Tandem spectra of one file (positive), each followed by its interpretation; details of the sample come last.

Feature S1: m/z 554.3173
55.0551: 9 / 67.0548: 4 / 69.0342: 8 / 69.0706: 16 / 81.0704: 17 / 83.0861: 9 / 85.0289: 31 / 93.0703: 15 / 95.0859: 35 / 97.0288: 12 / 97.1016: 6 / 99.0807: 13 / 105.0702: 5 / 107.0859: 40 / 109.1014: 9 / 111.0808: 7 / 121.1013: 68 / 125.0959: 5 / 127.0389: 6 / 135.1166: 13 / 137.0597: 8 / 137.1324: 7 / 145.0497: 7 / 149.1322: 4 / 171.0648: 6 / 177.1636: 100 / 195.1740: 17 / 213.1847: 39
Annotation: [M+NH4]+ of C25H44O12; a weak lead is CC1=C(CCC(C)OC2OC(CO)C(O)C(O)C2O)C(C)(C)CC(OC2OC(CO)C(O)C(O)C2O)C1 or something close to it. Collision energy 27.5.
Peak formulas, by exact mass: m/z 55.0551 C4H7+; m/z 67.0548 C5H7+; m/z 69.0342 C4H5O+; m/z 69.0706 C5H9+; m/z 81.0704 C6H9+; m/z 83.0861 C6H11+; m/z 85.0289 C4H5O2+; m/z 93.0703 C7H9+; m/z 95.0859 C7H11+; m/z 97.0288 C5H5O2+; m/z 97.1016 C7H13+; m/z 99.0807 C6H11O+; m/z 105.0702 C8H9+; m/z 107.0859 C8H11+; m/z 109.1014 C8H13+; m/z 111.0808 C7H11O+; m/z 121.1013 C9H13+; m/z 125.0959 C8H13O+; m/z 127.0389 C6H7O3+; m/z 135.1166 C10H15+; m/z 137.0597 C8H9O2+; m/z 137.1324 C10H17+; m/z 145.0497 C6H9O4+; m/z 149.1322 C11H17+; m/z 171.0648 C8H11O4+; m/z 177.1636 C13H21+; m/z 195.1740 C13H23O+; m/z 213.1847 C13H25O2+

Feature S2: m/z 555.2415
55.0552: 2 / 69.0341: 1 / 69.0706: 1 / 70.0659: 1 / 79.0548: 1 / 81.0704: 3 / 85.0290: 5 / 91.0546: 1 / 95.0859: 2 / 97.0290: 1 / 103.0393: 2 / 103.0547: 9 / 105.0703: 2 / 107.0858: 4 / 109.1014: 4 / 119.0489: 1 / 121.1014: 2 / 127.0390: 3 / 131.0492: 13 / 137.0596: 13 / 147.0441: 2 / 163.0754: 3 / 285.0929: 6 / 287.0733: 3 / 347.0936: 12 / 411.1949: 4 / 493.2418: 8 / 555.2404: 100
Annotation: Small ions: 127.0390 C6H7O3+, 121.1014 C9H13+, 109.1014 C8H13+, 107.0858 C8H11+, 105.0703 C8H9+, 103.0547 C8H7+, 103.0393 C4H7O3+, 97.0290 C5H5O2+, 95.0859 C7H11+, 91.0546 C7H7+, 85.0290 C4H5O2+, 81.0704 C6H9+, 79.0548 C6H7+, 69.0706 C5H9+, 69.0341 C4H5O+. No formula scored well. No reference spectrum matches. Collision energy 27.5.

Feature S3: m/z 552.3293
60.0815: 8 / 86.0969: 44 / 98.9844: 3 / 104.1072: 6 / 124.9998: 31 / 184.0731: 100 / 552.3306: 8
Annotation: Tentatively the lipid LPC 18:2;O2 (C26H50NO9P, [M+H]+). Collision energy 27.5.
Peak formulas, by exact mass: m/z 60.0815 C3H10N+; m/z 86.0969 C5H12N+; m/z 104.1072 C5H14NO+; m/z 124.9998 C2H6O4P+; m/z 184.0731 C5H15NO4P+; m/z 552.3306 precursor

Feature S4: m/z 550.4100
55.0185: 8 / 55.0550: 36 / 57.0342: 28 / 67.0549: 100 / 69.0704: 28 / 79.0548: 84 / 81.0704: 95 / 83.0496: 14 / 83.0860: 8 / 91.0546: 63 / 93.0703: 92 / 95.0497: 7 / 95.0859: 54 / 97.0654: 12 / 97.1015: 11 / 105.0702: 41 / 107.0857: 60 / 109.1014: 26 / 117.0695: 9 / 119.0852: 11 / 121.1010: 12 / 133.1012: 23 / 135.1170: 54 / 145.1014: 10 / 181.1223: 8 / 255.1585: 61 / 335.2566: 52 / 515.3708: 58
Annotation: Tentative composition C32H56NO6+. Collision energy 27.5.
Peak formulas, by exact mass: m/z 55.0185 C3H3O+; m/z 55.0550 C4H7+; m/z 57.0342 C3H5O+; m/z 67.0549 C5H7+; m/z 69.0704 C5H9+; m/z 79.0548 C6H7+; m/z 81.0704 C6H9+; m/z 83.0496 C5H7O+; m/z 83.0860 C6H11+; m/z 91.0546 C7H7+; m/z 93.0703 C7H9+; m/z 95.0497 C6H7O+; m/z 95.0859 C7H11+; m/z 97.0654 C6H9O+; m/z 97.1015 C7H13+; m/z 105.0702 C8H9+; m/z 107.0857 C8H11+; m/z 109.1014 C8H13+; m/z 117.0695 C9H9+; m/z 119.0852 C9H11+; m/z 121.1010 C9H13+; m/z 133.1012 C10H13+; m/z 135.1170 C10H15+; m/z 145.1014 C11H13+; m/z 181.1223 C11H17O2+; m/z 255.1585 C14H23O4+

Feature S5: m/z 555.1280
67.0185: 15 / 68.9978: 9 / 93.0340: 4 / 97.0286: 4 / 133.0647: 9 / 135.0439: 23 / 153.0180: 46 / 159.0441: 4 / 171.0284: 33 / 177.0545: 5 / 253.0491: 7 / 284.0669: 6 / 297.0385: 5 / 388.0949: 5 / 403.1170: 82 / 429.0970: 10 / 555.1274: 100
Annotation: [M+H]+ of C31H22O10; a weak lead is 2,3-Dihydropodocarpusflavone A, COc1ccc(-c2cc(=O)c3c(O)cc(O)c(-c4cc(C5CC(=O)c6c(O)cc(O)cc6O5)ccc4O)c3o2)cc1 or something close to it. Class: Flavonoids. Collision energy 27.5.
Peak formulas, by exact mass: m/z 67.0185 C4H3O+; m/z 68.9978 C3HO2+; m/z 93.0340 C6H5O+; m/z 97.0286 C5H5O2+; m/z 133.0647 C9H9O+; m/z 135.0439 C8H7O2+; m/z 153.0180 C7H5O4+; m/z 159.0441 C10H7O2+; m/z 171.0284 C7H7O5+; m/z 177.0545 C10H9O3+; m/z 253.0491 C15H9O4+; m/z 297.0385 C16H9O6+; m/z 403.1170 C24H19O6+; m/z 429.0970 C25H17O7+; m/z 555.1274 precursor
Chance of each structure for C31H22O10 [M+H]+: 0.39 2,3-Dihydropodocarpusflavone A, COc1ccc(-c2cc(=O)c3c(O)cc(O)c(-c4cc(C5CC(=O)c6c(O)cc(O)cc6O5)ccc4O)c3o2)cc1; 0.61 something else

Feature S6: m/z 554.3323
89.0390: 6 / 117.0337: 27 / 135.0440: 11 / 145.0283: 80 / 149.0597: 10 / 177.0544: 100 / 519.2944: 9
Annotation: Tentative formulas, best first: C29H48NO9+, score 0.88. Assuming C29H48NO9+: assigned ions: 519.2944 C29H43O8+, 177.0544 C10H9O3+, 149.0597 C9H9O2+, 145.0283 C9H5O2+, 135.0440 C8H7O2+, 117.0337 C8H5O+, 89.0390 C7H5+. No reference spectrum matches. Collision energy 27.5.

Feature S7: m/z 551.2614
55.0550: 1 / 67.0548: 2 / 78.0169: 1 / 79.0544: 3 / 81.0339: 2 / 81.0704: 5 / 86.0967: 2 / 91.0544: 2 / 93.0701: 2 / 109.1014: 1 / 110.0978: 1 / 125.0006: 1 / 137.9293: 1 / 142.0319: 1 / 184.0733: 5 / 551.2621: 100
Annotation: Small ions: 109.1014 C8H13+, 93.0701 C7H9+, 91.0544 C7H7+, 86.0967 C5H12N+, 81.0704 C6H9+, 81.0339 C5H5O+, 79.0544 C6H7+, 67.0548 C5H7+. Commonly read as 91.0544 (benzyl or tropylium), though other structures fit. No formula scored well. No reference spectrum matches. Collision energy 27.5.

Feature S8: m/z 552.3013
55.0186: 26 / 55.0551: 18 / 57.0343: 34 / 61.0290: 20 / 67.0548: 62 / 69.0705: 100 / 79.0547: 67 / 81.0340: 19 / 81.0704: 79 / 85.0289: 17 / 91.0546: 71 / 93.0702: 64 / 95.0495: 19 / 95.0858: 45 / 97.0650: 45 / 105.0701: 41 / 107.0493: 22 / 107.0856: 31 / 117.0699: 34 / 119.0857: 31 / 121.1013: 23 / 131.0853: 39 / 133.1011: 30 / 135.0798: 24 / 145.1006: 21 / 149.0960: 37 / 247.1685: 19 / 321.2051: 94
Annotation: Likely formula C25H42O12 ([M+NH4]+, ion C25H46NO12+). Collision energy 27.5.
Peak formulas, by exact mass: m/z 55.0186 C3H3O+; m/z 55.0551 C4H7+; m/z 57.0343 C3H5O+; m/z 61.0290 C2H5O2+; m/z 67.0548 C5H7+; m/z 69.0705 C5H9+; m/z 79.0547 C6H7+; m/z 81.0340 C5H5O+; m/z 81.0704 C6H9+; m/z 85.0289 C4H5O2+; m/z 91.0546 C7H7+; m/z 93.0702 C7H9+; m/z 95.0495 C6H7O+; m/z 95.0858 C7H11+; m/z 97.0650 C6H9O+; m/z 105.0701 C8H9+; m/z 107.0493 C7H7O+; m/z 107.0856 C8H11+; m/z 117.0699 C9H9+; m/z 119.0857 C9H11+; m/z 121.1013 C9H13+; m/z 131.0853 C10H11+; m/z 133.1011 C10H13+; m/z 135.0798 C9H11O+; m/z 145.1006 C11H13+; m/z 149.0960 C10H13O+; m/z 247.1685 C16H23O2+

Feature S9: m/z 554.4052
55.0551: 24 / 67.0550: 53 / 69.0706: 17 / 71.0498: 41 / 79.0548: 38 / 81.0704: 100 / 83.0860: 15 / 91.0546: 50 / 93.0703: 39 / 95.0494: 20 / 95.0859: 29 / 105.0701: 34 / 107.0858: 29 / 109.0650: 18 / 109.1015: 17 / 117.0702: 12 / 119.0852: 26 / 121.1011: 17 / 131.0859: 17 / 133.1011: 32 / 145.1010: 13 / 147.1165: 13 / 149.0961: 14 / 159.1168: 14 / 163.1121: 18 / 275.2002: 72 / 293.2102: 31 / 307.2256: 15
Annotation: Tentative composition C31H56NO7+. Collision energy 27.5.
Peak formulas, by exact mass: m/z 55.0551 C4H7+; m/z 67.0550 C5H7+; m/z 69.0706 C5H9+; m/z 71.0498 C4H7O+; m/z 79.0548 C6H7+; m/z 81.0704 C6H9+; m/z 83.0860 C6H11+; m/z 91.0546 C7H7+; m/z 93.0703 C7H9+; m/z 95.0494 C6H7O+; m/z 95.0859 C7H11+; m/z 105.0701 C8H9+; m/z 107.0858 C8H11+; m/z 109.0650 C7H9O+; m/z 109.1015 C8H13+; m/z 117.0702 C9H9+; m/z 119.0852 C9H11+; m/z 121.1011 C9H13+; m/z 131.0859 C10H11+; m/z 133.1011 C10H13+; m/z 145.1010 C11H13+; m/z 147.1165 C11H15+; m/z 149.0961 C10H13O+; m/z 159.1168 C12H15+; m/z 163.1121 C11H15O+; m/z 275.2002 C18H27O2+; m/z 293.2102 C18H29O3+

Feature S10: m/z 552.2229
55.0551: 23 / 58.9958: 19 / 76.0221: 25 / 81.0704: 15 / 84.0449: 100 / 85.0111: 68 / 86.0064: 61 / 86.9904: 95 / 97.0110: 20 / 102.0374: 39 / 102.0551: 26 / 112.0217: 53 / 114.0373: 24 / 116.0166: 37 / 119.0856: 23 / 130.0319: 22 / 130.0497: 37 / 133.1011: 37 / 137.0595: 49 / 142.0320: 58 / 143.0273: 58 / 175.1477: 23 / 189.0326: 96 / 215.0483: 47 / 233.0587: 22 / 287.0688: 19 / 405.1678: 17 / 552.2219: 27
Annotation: Tentative composition C22H38N3O11S+. Collision energy 27.5.
Peak formulas, by exact mass: m/z 55.0551 C4H7+; m/z 58.9958 C2H3S+; m/z 76.0221 C2H6NS+; m/z 81.0704 C6H9+; m/z 84.0449 C4H6NO+; m/z 85.0111 C4H5S+; m/z 86.0064 C3H4NS+; m/z 86.9904 C3H3OS+; m/z 97.0110 C5H5S+; m/z 102.0374 C4H8NS+; m/z 102.0551 C4H8NO2+; m/z 112.0217 C5H6NS+; m/z 114.0373 C5H8NS+; m/z 116.0166 C4H6NOS+; m/z 119.0856 C9H11+; m/z 130.0319 C5H8NOS+; m/z 130.0497 C5H8NO3+; m/z 133.1011 C10H13+; m/z 137.0595 C8H9O2+; m/z 142.0320 C6H8NOS+; m/z 143.0273 C5H7N2OS+; m/z 175.1477 C13H19+; m/z 189.0326 C6H9N2O3S+; m/z 215.0483 C8H11N2O3S+; m/z 233.0587 C8H13N2O4S+; m/z 405.1678 C17H29N2O7S+; m/z 552.2219 precursor

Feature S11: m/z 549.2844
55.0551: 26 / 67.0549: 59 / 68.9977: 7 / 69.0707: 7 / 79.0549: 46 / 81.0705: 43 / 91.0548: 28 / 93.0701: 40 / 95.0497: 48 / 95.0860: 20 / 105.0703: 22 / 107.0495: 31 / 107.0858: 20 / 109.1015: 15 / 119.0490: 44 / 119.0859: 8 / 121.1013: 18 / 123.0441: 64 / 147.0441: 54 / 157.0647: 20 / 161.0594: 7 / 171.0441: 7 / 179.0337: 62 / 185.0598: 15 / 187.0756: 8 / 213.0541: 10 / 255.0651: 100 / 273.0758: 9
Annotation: Tentative composition C33H41O7+. Collision energy 27.5.
Peak formulas, by exact mass: m/z 55.0551 C4H7+; m/z 67.0549 C5H7+; m/z 68.9977 C3HO2+; m/z 69.0707 C5H9+; m/z 79.0549 C6H7+; m/z 81.0705 C6H9+; m/z 91.0548 C7H7+; m/z 93.0701 C7H9+; m/z 95.0497 C6H7O+; m/z 95.0860 C7H11+; m/z 105.0703 C8H9+; m/z 107.0495 C7H7O+; m/z 107.0858 C8H11+; m/z 109.1015 C8H13+; m/z 119.0490 C8H7O+; m/z 119.0859 C9H11+; m/z 121.1013 C9H13+; m/z 123.0441 C7H7O2+; m/z 147.0441 C9H7O2+; m/z 157.0647 C11H9O+; m/z 161.0594 C10H9O2+; m/z 171.0441 C11H7O2+; m/z 179.0337 C9H7O4+; m/z 185.0598 C12H9O2+; m/z 187.0756 C12H11O2+; m/z 213.0541 C13H9O3+; m/z 255.0651 C15H11O4+; m/z 273.0758 C15H13O5+

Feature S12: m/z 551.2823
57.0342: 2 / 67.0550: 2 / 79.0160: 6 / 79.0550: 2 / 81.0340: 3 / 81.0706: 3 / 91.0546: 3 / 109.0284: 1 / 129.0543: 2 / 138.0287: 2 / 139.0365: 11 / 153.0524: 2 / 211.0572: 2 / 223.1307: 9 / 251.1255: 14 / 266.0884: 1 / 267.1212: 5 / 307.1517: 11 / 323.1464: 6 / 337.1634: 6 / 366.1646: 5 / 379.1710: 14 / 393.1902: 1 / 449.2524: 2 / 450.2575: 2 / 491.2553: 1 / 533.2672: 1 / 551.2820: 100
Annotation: Likely formula C27H44O10 ([M+Na]+, ion C27H44NaO10+). Collision energy 27.5.
Peak formulas, by exact mass: m/z 57.0342 C3H5O+; m/z 67.0550 C5H7+; m/z 79.0160 C3H4NaO+; m/z 79.0550 C6H7+; m/z 81.0340 C5H5O+; m/z 81.0706 C6H9+; m/z 91.0546 C7H7+; m/z 109.0284 C6H5O2+; m/z 129.0543 C6H9O3+; m/z 139.0365 C5H8NaO3+; m/z 153.0524 C6H10NaO3+; m/z 211.0572 C8H12NaO5+; m/z 223.1307 C11H20NaO3+; m/z 251.1255 C12H20NaO4+; m/z 267.1212 C12H20NaO5+; m/z 307.1517 C15H24NaO5+; m/z 323.1464 C15H24NaO6+; m/z 337.1634 C16H26NaO6+; m/z 366.1646 C17H27NaO7+•; m/z 450.2575 C23H39NaO7+•; m/z 551.2820 precursor

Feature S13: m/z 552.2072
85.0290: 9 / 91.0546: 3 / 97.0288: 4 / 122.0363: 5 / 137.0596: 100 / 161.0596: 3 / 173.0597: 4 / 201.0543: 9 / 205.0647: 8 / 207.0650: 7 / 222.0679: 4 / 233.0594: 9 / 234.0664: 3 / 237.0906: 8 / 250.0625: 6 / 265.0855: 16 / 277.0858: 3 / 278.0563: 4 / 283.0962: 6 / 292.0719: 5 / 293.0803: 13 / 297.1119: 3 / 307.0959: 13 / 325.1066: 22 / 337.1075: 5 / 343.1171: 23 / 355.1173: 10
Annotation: [M+NH4]+ of C26H30O12; a weak lead is Aegineoside, COc1cc(C2Oc3c(OC)cc(C=CC(=O)O)cc3C2CO)ccc1OC1OC(CO)C(O)C(O)C1O or something close to it. Class: 2-arylbenzofuran flavonoids. Collision energy 27.5.
Peak formulas, by exact mass: m/z 85.0290 C4H5O2+; m/z 137.0596 C8H9O2+; m/z 201.0543 C12H9O3+; m/z 205.0647 C15H9O+; m/z 207.0650 C11H11O4+; m/z 233.0594 C16H9O2+; m/z 237.0906 C16H13O2+; m/z 265.0855 C17H13O3+; m/z 283.0962 C17H15O4+; m/z 293.0803 C18H13O4+; m/z 325.1066 C19H17O5+; m/z 343.1171 C19H19O6+; m/z 355.1173 C20H19O6+

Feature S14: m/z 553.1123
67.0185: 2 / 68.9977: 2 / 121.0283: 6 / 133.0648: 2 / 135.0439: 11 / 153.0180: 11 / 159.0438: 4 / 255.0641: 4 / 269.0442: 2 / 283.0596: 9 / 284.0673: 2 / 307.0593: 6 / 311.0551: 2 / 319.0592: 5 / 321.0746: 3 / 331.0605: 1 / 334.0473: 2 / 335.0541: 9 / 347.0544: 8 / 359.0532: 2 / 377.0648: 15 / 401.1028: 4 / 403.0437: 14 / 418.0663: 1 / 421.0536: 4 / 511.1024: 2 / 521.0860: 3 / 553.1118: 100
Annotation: [M+H]+ of C31H20O10; a weak lead is Podocarpusflavone A, COc1ccc(-c2cc(=O)c3c(O)cc(O)c(-c4cc(-c5cc(=O)c6c(O)cc(O)cc6o5)ccc4O)c3o2)cc1 or something close to it. Class: Flavonoids. Collision energy 27.5.
Peak formulas, by exact mass: m/z 67.0185 C4H3O+; m/z 68.9977 C3HO2+; m/z 121.0283 C7H5O2+; m/z 133.0648 C9H9O+; m/z 135.0439 C8H7O2+; m/z 153.0180 C7H5O4+; m/z 159.0438 C10H7O2+; m/z 269.0442 C15H9O5+; m/z 283.0596 C16H11O5+; m/z 284.0673 C16H12O5+•; m/z 307.0593 C18H11O5+; m/z 311.0551 C17H11O6+; m/z 319.0592 C19H11O5+; m/z 331.0605 C20H11O5+; m/z 334.0473 C19H10O6+•; m/z 335.0541 C19H11O6+; m/z 347.0544 C20H11O6+; m/z 377.0648 C21H13O7+; m/z 401.1028 C24H17O6+; m/z 511.1024 C29H19O9+ (loss of C2H2O); m/z 521.0860 C30H17O9+ (loss of CH4O); m/z 553.1118 precursor
Chance of each structure for C31H20O10 [M+H]+: 0.13 Podocarpusflavone A, COc1ccc(-c2cc(=O)c3c(O)cc(O)c(-c4cc(-c5cc(=O)c6c(O)cc(O)cc6o5)ccc4O)c3o2)cc1; 0.87 something else

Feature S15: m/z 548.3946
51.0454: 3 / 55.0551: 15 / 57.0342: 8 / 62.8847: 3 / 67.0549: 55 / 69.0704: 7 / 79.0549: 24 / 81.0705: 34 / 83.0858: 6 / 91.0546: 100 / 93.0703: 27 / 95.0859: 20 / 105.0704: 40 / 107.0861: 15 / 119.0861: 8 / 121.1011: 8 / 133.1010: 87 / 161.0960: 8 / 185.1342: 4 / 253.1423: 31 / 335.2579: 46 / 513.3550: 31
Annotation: Tentative composition C32H54NO6+. Collision energy 27.5.
Peak formulas, by exact mass: m/z 55.0551 C4H7+; m/z 57.0342 C3H5O+; m/z 67.0549 C5H7+; m/z 69.0704 C5H9+; m/z 79.0549 C6H7+; m/z 81.0705 C6H9+; m/z 83.0858 C6H11+; m/z 91.0546 C7H7+; m/z 93.0703 C7H9+; m/z 95.0859 C7H11+; m/z 105.0704 C8H9+; m/z 107.0861 C8H11+; m/z 119.0861 C9H11+; m/z 121.1011 C9H13+; m/z 133.1010 C10H13+; m/z 161.0960 C11H13O+; m/z 335.2579 C21H35O3+

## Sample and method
Species named by the depositors: Cycas revoluta
MS platform: Q Exactive
Study: Reference metabolome of Cycas revoluta, several tissues, redundant spectra removed
